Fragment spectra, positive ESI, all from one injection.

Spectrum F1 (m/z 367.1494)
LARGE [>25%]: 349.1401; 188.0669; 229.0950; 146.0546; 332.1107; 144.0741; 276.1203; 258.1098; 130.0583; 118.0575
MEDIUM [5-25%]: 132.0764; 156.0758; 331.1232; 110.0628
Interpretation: [M+H]+ of C17H22N2O7, probably 1-beta-D-Glucopyranosyl-L-tryptophan, NC(Cc1cn(C2OC(CO)C(O)C(O)C2O)c2ccccc12)C(=O)O. Eluted at 48 s.
Annotated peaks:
- 229.0950: C13H13N2O2+
- 332.1107: C17H18NO6+ loss of H2O + NH3
- 349.1401: C17H21N2O6+ loss of H2O
Structure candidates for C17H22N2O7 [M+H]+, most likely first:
- 1-beta-D-Glucopyranosyl-L-tryptophan, NC(Cc1cn(C2OC(CO)C(O)C(O)C2O)c2ccccc12)C(=O)O, p=79%
- O=C(O)C(Cc1c[nH]c2ccccc12)NCC(=O)C(O)C(O)C(O)CO, p=8%
- something else, p=13%

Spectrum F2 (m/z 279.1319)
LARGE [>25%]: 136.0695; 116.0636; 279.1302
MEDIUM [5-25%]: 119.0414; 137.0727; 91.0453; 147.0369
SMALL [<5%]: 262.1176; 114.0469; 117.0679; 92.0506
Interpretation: Tentative composition C14H19N2O4+. This scan alone may not settle the call. Much of the strong signal is not assigned to this ion. Eluted at 38 s.

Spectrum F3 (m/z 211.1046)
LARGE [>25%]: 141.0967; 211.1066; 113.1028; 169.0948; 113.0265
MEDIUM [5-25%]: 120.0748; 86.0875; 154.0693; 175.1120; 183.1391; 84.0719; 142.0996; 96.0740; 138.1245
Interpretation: Precursor loses C2H2O to 169.0948. Eluted at 41 s.

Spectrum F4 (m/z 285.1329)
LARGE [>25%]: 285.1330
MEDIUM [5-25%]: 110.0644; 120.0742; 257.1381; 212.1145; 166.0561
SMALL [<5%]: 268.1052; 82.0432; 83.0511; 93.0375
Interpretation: Tentative composition C15H17N4O2+. This scan alone may not settle the call. Eluted at 46 s.

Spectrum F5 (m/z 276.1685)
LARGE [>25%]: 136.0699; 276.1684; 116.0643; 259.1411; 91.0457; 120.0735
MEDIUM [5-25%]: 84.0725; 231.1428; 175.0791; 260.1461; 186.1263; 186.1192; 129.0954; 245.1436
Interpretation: Tentative composition C15H22N3O2+. This scan alone may not settle the call. Much of the strong signal is not assigned to this ion. Eluted at 36 s.

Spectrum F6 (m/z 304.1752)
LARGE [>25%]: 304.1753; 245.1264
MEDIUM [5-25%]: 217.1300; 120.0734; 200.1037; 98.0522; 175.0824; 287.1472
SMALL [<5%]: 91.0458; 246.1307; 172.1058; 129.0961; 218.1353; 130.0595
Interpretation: Tentatively N=C(N)NCCCC1NC(=O)C(Cc2ccccc2)NC1=O or a related isomer (C15H21N5O2, [M+H]+). This scan alone may not settle the call. Eluted at 48 s.
Annotated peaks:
- 130.0595: C4H8N3O2+
- 200.1037: C11H12N4+•
- 217.1300: C11H15N5+•
- 287.1472: C15H19N4O2+ loss of NH3
- 304.1753: C15H22N5O2+ precursor
Structure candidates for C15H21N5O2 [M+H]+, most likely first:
- N=C(N)NCCCC1NC(=O)C(Cc2ccccc2)NC1=O, p=65%
- something else, p=35%

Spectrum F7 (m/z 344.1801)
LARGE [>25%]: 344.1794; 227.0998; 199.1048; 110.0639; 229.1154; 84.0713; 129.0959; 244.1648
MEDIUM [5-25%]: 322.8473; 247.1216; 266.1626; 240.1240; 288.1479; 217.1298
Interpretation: Ion formula C15H26N3O6+; adduct and structure open. This scan alone may not settle the call. Much of the strong signal is not assigned to this ion. Eluted at 36 s.

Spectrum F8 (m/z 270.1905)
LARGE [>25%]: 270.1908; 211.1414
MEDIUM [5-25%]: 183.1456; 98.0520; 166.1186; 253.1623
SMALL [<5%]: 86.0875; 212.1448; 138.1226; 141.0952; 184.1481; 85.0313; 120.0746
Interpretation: Tentative composition C12H24N5O2+. This scan alone may not settle the call. Eluted at 42 s.

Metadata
Source given for the study: Homo sapiens
Acquired on: maXis
Method: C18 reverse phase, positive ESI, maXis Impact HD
Material: culture supernatant
Setting: aerobic
Strain: Escherichia coli MS 119-7
Extract: SPE, 100% methanol elution
Medium: tryptic soy broth
Data set: HMP cultures full set
